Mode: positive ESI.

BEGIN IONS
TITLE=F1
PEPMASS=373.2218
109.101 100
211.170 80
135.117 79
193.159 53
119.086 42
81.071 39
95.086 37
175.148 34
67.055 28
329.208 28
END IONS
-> Losses from the precursor: C6H10O5 to 211.170, C6H12O6 to 193.159. Low-mass fragments fit 135.117 C10H15+, 119.086 C9H11+, 109.101 C8H13+. Formula: undetermined. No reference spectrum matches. CE 27.5.

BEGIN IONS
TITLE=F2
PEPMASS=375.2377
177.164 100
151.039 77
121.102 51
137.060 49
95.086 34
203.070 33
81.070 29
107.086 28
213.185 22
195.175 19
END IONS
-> Losses from the precursor: C6H10O5 to 213.185, C6H12O6 to 195.175. Low-mass fragments fit 121.102 C9H13+, 107.086 C8H11+, 95.086 C7H11+. Formula: undetermined. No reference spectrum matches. CE 27.5.

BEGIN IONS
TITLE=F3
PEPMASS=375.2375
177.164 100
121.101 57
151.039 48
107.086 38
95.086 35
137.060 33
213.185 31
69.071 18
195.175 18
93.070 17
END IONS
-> Losses from the precursor: C6H10O5 to 213.185, C6H12O6 to 195.175. Low-mass fragments fit 121.101 C9H13+, 107.086 C8H11+, 95.086 C7H11+. Formula: undetermined. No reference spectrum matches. CE 27.5.

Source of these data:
Source given for the study: Morella rubra
Acquired on: Q Exactive
Title: Reference metabolome of Morella rubra, several tissues, redundant spectra removed
